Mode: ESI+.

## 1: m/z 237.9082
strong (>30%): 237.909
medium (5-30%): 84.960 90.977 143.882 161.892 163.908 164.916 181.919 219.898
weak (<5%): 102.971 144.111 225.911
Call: Likely inorganic or metal-containing ion. Eluted at 32 s.

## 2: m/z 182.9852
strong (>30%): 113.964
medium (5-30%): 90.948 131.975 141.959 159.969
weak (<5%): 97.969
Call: Likely inorganic or metal-containing ion. Eluted at 32 s.

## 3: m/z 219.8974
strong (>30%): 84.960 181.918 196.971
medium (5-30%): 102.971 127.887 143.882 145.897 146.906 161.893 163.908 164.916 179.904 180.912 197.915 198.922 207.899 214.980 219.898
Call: Likely inorganic or metal-containing ion. Eluted at 31 s.

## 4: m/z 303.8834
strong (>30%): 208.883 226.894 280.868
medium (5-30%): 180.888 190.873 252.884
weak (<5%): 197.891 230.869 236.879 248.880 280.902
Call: Likely inorganic or metal-containing ion. Eluted at 31 s.

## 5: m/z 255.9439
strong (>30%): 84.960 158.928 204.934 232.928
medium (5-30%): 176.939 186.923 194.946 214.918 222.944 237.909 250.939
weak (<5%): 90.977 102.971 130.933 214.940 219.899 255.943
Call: Likely inorganic or metal-containing ion. Eluted at 32 s.

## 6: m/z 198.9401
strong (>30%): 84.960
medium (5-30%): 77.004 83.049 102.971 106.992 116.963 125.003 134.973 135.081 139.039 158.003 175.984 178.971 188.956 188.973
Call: Likely inorganic or metal-containing ion. Eluted at 31 s.

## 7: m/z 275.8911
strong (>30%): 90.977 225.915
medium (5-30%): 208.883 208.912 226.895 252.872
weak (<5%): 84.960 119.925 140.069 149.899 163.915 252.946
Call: Likely inorganic or metal-containing ion. Eluted at 32 s.

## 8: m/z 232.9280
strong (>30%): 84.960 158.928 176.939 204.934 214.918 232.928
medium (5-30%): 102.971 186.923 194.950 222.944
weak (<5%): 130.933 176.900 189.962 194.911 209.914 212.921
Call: Likely inorganic or metal-containing ion. Eluted at 32 s.

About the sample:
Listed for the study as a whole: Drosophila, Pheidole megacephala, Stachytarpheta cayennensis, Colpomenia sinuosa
Mass spectrometer: Q Exactive
Material: seawater dissolved organic matter
Extract: methanol (100%)
Method: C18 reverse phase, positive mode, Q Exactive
Latitude and longitude as deposited: 21.63 N, 158.05 W
Data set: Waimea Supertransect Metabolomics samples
